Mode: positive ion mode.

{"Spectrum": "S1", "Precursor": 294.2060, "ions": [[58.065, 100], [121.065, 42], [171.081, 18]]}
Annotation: Ion C17H28NO3+, likely [M+H]+ of C17H27NO3; structure open. Class: Phenol ethers.
Structure candidates for C17H27NO3 [M+H]+, most likely first: COc1ccc(C(CN(C)C)C2(O)CCCC(O)C2)cc1 (10%); Venlafaxine N-Oxide, COc1ccc(C(C[N+](C)(C)[O-])C2(O)CCCCC2)cc1 (6%); COc1ccc(C(CN(C)C)C2(O)CCC(O)CC2)cc1 (5%); CC1=C2CCC(C)(O)C2C2OC(=O)C(CN(C)C)C2CC1 (4%); COc1ccc(C(CN(C)C)C2(O)CCCCC2O)cc1 (in silico) (3%); none of these (72%)
Fragment ions: 121.065 = C8H9O+ (C9H19NO2 lost); 58.065 = C3H8N+

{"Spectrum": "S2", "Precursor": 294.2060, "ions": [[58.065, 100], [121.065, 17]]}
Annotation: Ion C17H28NO3+, likely [M+H]+ of C17H27NO3; structure open. Class: Phenol ethers.
Structure candidates for C17H27NO3 [M+H]+, most likely first: COc1ccc(C(CN(C)C)C2(O)CCCC(O)C2)cc1 (10%); Venlafaxine N-Oxide, COc1ccc(C(C[N+](C)(C)[O-])C2(O)CCCCC2)cc1 (6%); COc1ccc(C(CN(C)C)C2(O)CCC(O)CC2)cc1 (5%); CC1=C2CCC(C)(O)C2C2OC(=O)C(CN(C)C)C2CC1 (4%); COc1ccc(C(CN(C)C)C2(O)CCCCC2O)cc1 (in silico) (3%); none of these (72%)
Fragment ions: 121.065 = C8H9O+ (C9H19NO2 lost); 58.065 = C3H8N+

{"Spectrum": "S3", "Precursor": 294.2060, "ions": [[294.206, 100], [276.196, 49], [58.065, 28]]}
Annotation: Ion C17H28NO3+, likely [M+H]+ of C17H27NO3; structure open.
Structure candidates for C17H27NO3 [M+H]+, most likely first: CC1=C2CCC(C)(O)C2C2OC(=O)C(CN(C)C)C2CC1 (18%); C=C1C(O)CCC2(C)CC3OC(=O)C(CN(C)C)C3CC12 (4%); CC1=CCC(O)C2(C)CCC3C(CN(C)C)C(=O)OC3C12 (4%); none of these (74%)
Fragment ions: 294.206 = C17H28NO3+ (precursor); 276.196 = C17H26NO2+ (H2O lost); 58.065 = C3H8N+

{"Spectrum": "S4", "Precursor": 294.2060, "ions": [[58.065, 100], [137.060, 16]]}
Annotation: Ion C17H28NO3+, likely [M+H]+ of C17H27NO3; structure open.
Fragment ions: 137.060 = C8H9O2+ (C9H19NO lost); 58.065 = C3H8N+

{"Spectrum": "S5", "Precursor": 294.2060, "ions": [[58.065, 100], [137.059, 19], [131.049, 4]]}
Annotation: Ion C17H28NO3+, likely [M+H]+ of C17H27NO3; structure open.
Fragment ions: 137.059 = C8H9O2+ (C9H19NO lost); 131.049 = C9H7O+ (C8H21NO2 lost); 58.065 = C3H8N+

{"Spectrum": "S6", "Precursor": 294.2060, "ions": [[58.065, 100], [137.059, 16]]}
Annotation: Ion C17H28NO3+, likely [M+H]+ of C17H27NO3; structure open.
Fragment ions: 137.059 = C8H9O2+ (C9H19NO lost); 58.065 = C3H8N+

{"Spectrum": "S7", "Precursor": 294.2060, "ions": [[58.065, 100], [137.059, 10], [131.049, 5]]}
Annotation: Ion C17H28NO3+, likely [M+H]+ of C17H27NO3; structure open.
Fragment ions: 137.059 = C8H9O2+ (C9H19NO lost); 131.049 = C9H7O+ (C8H21NO2 lost); 58.065 = C3H8N+
